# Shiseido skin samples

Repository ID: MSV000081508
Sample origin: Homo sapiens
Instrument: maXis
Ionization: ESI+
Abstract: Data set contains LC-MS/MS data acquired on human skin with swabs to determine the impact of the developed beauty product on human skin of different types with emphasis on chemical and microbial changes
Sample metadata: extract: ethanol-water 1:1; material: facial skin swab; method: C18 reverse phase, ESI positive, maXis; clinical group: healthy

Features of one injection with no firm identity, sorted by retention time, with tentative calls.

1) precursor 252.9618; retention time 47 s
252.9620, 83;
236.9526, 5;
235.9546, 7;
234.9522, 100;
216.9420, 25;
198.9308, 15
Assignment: Reads as inorganic or metal-containing ion.

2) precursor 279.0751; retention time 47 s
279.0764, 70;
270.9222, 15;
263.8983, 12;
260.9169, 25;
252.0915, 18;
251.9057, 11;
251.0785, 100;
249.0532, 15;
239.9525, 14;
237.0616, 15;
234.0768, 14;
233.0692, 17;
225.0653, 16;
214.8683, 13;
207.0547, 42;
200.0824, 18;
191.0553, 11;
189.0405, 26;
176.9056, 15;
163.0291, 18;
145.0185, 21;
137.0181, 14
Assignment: Tentative composition C16H11N2O3+. This scan alone may not settle the call.

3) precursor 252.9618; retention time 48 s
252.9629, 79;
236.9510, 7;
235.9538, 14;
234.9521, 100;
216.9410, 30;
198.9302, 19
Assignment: Reads as inorganic or metal-containing ion.

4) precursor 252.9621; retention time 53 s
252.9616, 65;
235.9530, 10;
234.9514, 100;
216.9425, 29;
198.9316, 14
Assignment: Reads as inorganic or metal-containing ion.

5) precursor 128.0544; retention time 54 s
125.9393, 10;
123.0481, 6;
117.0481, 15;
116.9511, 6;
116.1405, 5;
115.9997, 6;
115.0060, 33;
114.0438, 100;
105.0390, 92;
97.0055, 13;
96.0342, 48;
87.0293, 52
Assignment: Tentative composition C6H10NS+. This scan alone may not settle the call. Much of the strong signal is not assigned to this ion.

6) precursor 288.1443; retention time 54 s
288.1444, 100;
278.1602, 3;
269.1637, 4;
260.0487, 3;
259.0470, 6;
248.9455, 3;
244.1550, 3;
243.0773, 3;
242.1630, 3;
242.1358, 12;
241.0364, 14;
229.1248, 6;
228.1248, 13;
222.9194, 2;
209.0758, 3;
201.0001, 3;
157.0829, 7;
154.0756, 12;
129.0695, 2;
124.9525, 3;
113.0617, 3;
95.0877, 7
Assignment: Neutral losses: CO2 to 244.1550, C2H4O2 to 228.1248. Low-mass fragments fit 113.0617 C6H9O2+.

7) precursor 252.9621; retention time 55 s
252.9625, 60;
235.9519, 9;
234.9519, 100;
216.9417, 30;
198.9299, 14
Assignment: Reads as inorganic or metal-containing ion.

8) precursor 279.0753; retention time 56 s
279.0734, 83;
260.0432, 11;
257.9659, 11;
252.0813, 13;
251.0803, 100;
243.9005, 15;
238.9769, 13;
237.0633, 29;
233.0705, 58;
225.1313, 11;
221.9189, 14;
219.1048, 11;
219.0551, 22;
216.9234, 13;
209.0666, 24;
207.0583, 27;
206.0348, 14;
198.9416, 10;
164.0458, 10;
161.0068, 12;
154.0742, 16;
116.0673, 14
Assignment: Tentative composition C16H11N2O3+. This scan alone may not settle the call.

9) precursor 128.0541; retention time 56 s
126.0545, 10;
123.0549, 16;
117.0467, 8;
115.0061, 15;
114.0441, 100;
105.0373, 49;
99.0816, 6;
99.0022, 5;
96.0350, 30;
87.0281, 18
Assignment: Tentative composition C6H10NS+. This scan alone may not settle the call. Much of the strong signal is not assigned to this ion.

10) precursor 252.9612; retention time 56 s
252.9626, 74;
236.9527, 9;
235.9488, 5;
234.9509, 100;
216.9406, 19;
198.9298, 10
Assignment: Reads as inorganic or metal-containing ion.

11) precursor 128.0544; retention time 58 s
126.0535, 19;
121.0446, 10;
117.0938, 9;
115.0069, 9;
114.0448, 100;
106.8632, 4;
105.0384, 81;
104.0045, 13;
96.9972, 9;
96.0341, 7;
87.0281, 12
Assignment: Tentative composition C6H10NS+. This scan alone may not settle the call. Much of the strong signal is not assigned to this ion.

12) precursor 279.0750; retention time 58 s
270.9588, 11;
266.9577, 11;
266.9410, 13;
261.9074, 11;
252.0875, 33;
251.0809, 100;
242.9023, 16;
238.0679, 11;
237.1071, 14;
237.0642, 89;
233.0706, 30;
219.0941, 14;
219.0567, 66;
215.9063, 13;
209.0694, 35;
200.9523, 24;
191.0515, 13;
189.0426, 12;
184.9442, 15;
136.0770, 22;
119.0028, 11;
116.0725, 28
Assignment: Neutral losses: CO to 251.0809, C2H2O to 237.0642, CH2O2 to 233.0706. Candidate ion formulas, none certain: C16H11N2O3+ 0.50. The first would be C16H10N2O3 as [M+H]+. Under C16H11N2O3+: main product ions: 251.0809 C15H11N2O2+, 237.0642 C14H9N2O2+, 233.0706 C15H9N2O+, 209.0694 C13H9N2O+.

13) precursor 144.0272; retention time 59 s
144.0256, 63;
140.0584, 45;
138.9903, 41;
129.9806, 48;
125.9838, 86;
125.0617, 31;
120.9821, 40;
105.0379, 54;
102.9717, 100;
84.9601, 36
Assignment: Reads as inorganic or metal-containing ion. This scan alone may not settle the call.

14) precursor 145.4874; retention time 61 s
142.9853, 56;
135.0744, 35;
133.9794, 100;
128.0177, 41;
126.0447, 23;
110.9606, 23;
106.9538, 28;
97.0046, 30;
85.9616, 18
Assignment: Reads as inorganic or metal-containing ion. This scan alone may not settle the call.

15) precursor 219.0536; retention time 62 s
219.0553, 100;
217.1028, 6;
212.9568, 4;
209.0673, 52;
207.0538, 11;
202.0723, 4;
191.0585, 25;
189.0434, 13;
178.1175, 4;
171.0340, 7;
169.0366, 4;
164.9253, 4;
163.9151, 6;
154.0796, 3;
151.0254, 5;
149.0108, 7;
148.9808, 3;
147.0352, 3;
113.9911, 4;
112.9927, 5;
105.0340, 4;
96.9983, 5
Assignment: Probably not a sample metabolite as such: calcium adduct ion, CaC7H15O5+. This scan alone may not settle the call.

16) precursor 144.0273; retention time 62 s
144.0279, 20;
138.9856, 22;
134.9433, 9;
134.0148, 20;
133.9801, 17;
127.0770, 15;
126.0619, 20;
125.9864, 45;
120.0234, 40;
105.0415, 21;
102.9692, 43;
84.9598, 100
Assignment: Reads as inorganic or metal-containing ion. This scan alone may not settle the call.

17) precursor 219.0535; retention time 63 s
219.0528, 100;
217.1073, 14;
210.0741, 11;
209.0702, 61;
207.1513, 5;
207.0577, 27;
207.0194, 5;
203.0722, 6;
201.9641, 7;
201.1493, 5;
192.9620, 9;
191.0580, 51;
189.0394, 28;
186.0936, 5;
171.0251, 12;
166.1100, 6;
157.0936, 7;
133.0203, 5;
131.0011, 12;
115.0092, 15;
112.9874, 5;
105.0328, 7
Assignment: Probably not a sample metabolite as such: calcium adduct ion, CaC7H15O5+. This scan alone may not settle the call.

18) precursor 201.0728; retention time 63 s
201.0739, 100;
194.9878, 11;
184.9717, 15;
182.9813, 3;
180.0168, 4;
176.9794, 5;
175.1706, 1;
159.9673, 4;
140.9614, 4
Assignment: Reads as inorganic or metal-containing ion.

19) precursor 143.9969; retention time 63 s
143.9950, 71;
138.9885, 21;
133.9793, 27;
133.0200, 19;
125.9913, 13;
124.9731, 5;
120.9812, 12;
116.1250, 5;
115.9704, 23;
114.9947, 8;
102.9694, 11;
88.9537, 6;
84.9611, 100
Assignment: Reads as inorganic or metal-containing ion.

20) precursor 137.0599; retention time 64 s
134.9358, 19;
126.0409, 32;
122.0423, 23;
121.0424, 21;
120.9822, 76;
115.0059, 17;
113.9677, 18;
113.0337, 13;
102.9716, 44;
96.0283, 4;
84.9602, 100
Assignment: Tentative composition C8H9O2+. Much of the strong signal is not assigned to this ion.

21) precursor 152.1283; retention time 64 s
140.0439, 19;
136.1055, 9;
135.1019, 100 C6H15O3+ loss of NH3;
132.9988, 14;
125.0032, 50;
117.0910, 72 C6H13O2+ loss of H2O + NH3;
116.9752, 11;
116.0046, 10;
97.9715, 17;
96.0334, 17;
89.0656, 21
Assignment: C6H18NO3+; most likely C6H14O3 as [M+NH4]+. No structure assigned. This scan alone may not settle the call.
Possible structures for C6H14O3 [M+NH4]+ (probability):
0.12 1,1'-oxydi-2-propanol, CC(O)COCC(C)O
0.09 2-(2-Ethoxyethoxy)ethanol, CCOCCOCCO
0.79 none of these

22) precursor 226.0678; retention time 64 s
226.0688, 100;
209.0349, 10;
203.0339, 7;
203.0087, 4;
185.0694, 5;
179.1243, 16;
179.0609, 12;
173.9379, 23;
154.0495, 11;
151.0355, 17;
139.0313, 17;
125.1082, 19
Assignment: Neutral losses: C2H5NO2 to 151.0355.
